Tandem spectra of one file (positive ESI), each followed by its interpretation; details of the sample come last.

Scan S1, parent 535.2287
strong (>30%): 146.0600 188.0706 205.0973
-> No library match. Formula candidates: C26H35N2O10+ (score 0.66, explains 100%). Under C26H35N2O10+: main product ions: 205.0973 C11H13N2O2+, 188.0706 C11H10NO2+, 146.0600 C9H8NO+. Energy setting: 27.5.

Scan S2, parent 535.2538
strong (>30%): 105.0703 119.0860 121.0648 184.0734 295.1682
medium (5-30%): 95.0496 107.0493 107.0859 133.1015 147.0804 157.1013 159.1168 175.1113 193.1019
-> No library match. Formula: undetermined. Small ions: 159.1168 C12H15+, 157.1013 C12H13+, 133.1015 C10H13+, 121.0648 C8H9O+, 119.0860 C9H11+, 107.0859 C8H11+, 107.0493 C7H7O+, 105.0703 C8H9+, 95.0496 C6H7O+. Energy setting: 27.5.

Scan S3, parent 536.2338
strong (>30%): 85.0291 [C4H5O2+] 145.0496 [C6H9O4+] 153.0547 [C8H9O3+] 195.1017 [C11H15O3+]
medium (5-30%): 61.0293 [C2H5O2+] 69.0344 [C4H5O+] 91.0395 [C3H7O3+] 97.0289 [C5H5O2+] 109.0288 [C6H5O2+] 109.0653 [C7H9O+] 127.0390 [C6H7O3+] 163.0602 [C6H11O5+] 177.0911 [C11H13O2+]
weak (<5%): 99.0446 [C5H7O2+]
-> Tentatively C=CCc1cc(OC)c(OC2OC(COC3OC(CO)C(O)C(O)C3O)C(O)C(O)C2O)c(OC)c1 or a related isomer (C23H34O13, [M+NH4]+). Energy setting: 27.5.
Candidates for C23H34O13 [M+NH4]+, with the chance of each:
C=CCc1cc(OC)c(OC2OC(COC3OC(CO)C(O)C(O)C3O)C(O)C(O)C2O)c(OC)c1: 0.22
other: 0.78

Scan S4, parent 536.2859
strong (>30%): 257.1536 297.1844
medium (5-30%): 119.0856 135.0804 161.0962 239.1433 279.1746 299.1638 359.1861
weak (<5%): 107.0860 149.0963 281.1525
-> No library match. Formula candidates: C28H42NO9+ (score 0.81, explains 88%). Under C28H42NO9+: fragments: 359.1861 C21H27O5+, 299.1638 C19H23O3+, 297.1844 C20H25O2+, 279.1746 C20H23O+, 257.1536 C17H21O2+, 239.1433 C17H19O+, 161.0962 C11H13O+, 149.0963 C10H13O+, 135.0804 C9H11O+, 119.0856 C9H11+, 107.0860 C8H11+. Energy setting: 27.5.

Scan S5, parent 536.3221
strong (>30%): 107.0860 [C8H11+] 135.0805 [C9H11O+] 161.0961 [C11H13O+]
medium (5-30%): 105.0703 [C8H9+] 119.0858 [C9H11+] 121.1018 [C9H13+] 131.0857 [C10H11+] 133.0651 [C9H9O+] 133.1013 [C10H13+] 143.0859 [C11H11+] 179.1072 [C11H15O2+] 281.1898 [C20H25O+] 299.2000 [C20H27O2+] 341.2101
-> Tentative composition C29H46NO8+. Energy setting: 27.5.

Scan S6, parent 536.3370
strong (>30%): 107.0495 [C7H7O+] 194.1177 [C11H16NO2+] 536.3374 [C33H46NO5+ (precursor)]
medium (5-30%): 79.0549 [C6H7+] 149.0599 [C9H9O2+]
-> Tentative composition C33H46NO5+. Energy setting: 27.5.

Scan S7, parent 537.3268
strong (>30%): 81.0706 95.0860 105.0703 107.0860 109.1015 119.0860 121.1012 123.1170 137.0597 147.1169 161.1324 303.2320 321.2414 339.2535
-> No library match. Formula: undetermined. Small ions: 161.1324 C12H17+, 147.1169 C11H15+, 123.1170 C9H15+, 121.1012 C9H13+, 119.0860 C9H11+, 109.1015 C8H13+, 107.0860 C8H11+, 105.0703 C8H9+, 95.0860 C7H11+. Energy setting: 27.5.

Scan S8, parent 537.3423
strong (>30%): 95.0861 [C7H11+] 121.1013 [C9H13+] 441.2992 [C28H41O4+] 459.3108 [C28H43O5+] 519.3303
medium (5-30%): 83.0864 [C6H11+] 93.0703 [C7H9+] 95.0495 [C6H7O+] 107.0858 [C8H11+] 145.1011 [C11H13+] 179.1429 [C12H19O+] 191.1065 [C12H15O2+] 423.2894 [C28H39O3+] 537.3409 [C30H49O8+ (precursor)]
-> Ion C30H49O8+, likely [M+H]+ of C30H48O8; structure open. Class: Steroids and steroid derivatives. Energy setting: 27.5.
Candidates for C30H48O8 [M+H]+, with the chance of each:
Pladienolide B, CCC(O)C(C)C1OC1CC(C)C=CC=C(C)C1OC(=O)CC(O)CCC(C)(O)C(OC(C)=O)C=CC1C: 0.08
CC(=O)OC(C)(C)C(C)CC(O)C(C)(O)C1CCC2(O)C3=CC(=O)C4CC(O)C(O)CC4(C)C3CCC12C (in silico): 0.05
other: 0.87

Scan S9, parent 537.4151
strong (>30%): 67.0551 [C5H7+] 79.0550 [C6H7+] 81.0706 [C6H9+] 93.0704 [C7H9+] 281.1748 [C16H25O4+] 313.2728 519.4045 [C32H55O5+]
medium (5-30%): 57.0709 [C4H9+] 71.0863 [C5H11+] 91.0549 [C7H7+] 95.0861 [C7H11+] 105.0703 [C8H9+] 119.0858 [C9H11+] 147.1168 [C11H15+]
-> Tentative composition C32H57O6+. Energy setting: 27.5.

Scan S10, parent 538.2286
strong (>30%): 137.0598 [C8H9O2+] 359.1487 [C20H23O6+]
medium (5-30%): 85.0291 [C4H5O2+] 131.0493 [C9H7O+] 163.0752 [C10H11O2+] 263.1067 [C18H15O2+] 291.1006 323.1292 341.1383 [C20H21O5+]
-> Tentatively Matairesinoside, COc1cc(CC2COC(=O)C2Cc2ccc(OC3OC(CO)C(O)C(O)C3O)c(OC)c2)ccc1O or a related isomer (C26H32O11, [M+NH4]+). Class: Lignan glycosides. Energy setting: 27.5.
Candidates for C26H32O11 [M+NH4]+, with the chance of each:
Matairesinoside, COc1cc(CC2COC(=O)C2Cc2ccc(OC3OC(CO)C(O)C(O)C3O)c(OC)c2)ccc1O: 0.52
Styraxlignolide d, COc1cc(CC2C(=O)OCC2Cc2ccc(OC3OC(CO)C(O)C(O)C3O)c(OC)c2)ccc1O: 0.08
other: 0.40

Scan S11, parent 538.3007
strong (>30%): 105.0700 [C8H9+] 107.0493 [C7H7O+] 119.0859 [C9H11+] 145.1014 [C11H13+] 157.1012 [C12H13+] 180.1020 [C10H14NO2+] 183.1178 [C14H15+] 281.1895 [C20H25O+] 299.2007 [C20H27O2+] 341.2119 [C22H29O3+] 401.2314 [C24H33O5+]
medium (5-30%): 131.0857 [C10H11+] 143.0856 [C11H11+] 185.1327 [C14H17+]
-> Tentative composition C28H44NO9+. Energy setting: 27.5.

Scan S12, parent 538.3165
strong (>30%): 107.0495 [C7H7O+] 180.1018 [C10H14NO2+]
medium (5-30%): 120.0810 [C8H10N+] 149.0598 [C9H9O2+] 299.2010 [C20H27O2+] 478.2947 [C30H40NO4+] 538.3153 [C32H44NO6+ (precursor)]
weak (<5%): 79.0549 [C6H7+] 119.0857 [C9H11+] 281.1908 [C20H25O+]
-> Ion C32H44NO6+, likely [M+H]+ of C32H43NO6; structure open. Class: Prenol lipids. Energy setting: 27.5.

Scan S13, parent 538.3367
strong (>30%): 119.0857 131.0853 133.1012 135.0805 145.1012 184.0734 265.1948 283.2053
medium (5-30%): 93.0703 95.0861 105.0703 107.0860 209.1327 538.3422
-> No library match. Formula candidates: C29H48NO8+ (score 0.44, explains 88%). Small ions: 145.1012 C11H13+, 135.0805 C9H11O+, 133.1012 C10H13+, 131.0853 C10H11+, 119.0857 C9H11+, 107.0860 C8H11+, 105.0703 C8H9+, 93.0703 C7H9+. Energy setting: 27.5.

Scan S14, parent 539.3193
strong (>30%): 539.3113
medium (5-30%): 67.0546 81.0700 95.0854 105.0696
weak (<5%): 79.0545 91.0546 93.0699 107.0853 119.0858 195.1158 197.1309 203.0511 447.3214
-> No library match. Formula: undetermined. Small ions: 119.0858 C9H11+, 107.0853 C8H11+, 105.0696 C8H9+, 95.0854 C7H11+, 93.0699 C7H9+, 91.0546 C7H7+, 81.0700 C6H9+, 79.0545 C6H7+, 67.0546 C5H7+. Often a marker: 91.0546 (benzyl or tropylium); isomers are possible. Energy setting: 27.5.

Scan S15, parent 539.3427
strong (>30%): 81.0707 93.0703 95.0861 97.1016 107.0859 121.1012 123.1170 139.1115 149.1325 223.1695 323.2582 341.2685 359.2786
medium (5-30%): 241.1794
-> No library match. Formula: undetermined. Losses from the precursor: C6H12O6 to 359.2786. Small ions: 149.1325 C11H17+, 139.1115 C9H15O+, 123.1170 C9H15+, 121.1012 C9H13+, 107.0859 C8H11+, 97.1016 C7H13+, 95.0861 C7H11+, 93.0703 C7H9+. Energy setting: 27.5.

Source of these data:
Species named by the depositors: Taxus wallichiana var. chinensis
Acquired on: Q Exactive
Study: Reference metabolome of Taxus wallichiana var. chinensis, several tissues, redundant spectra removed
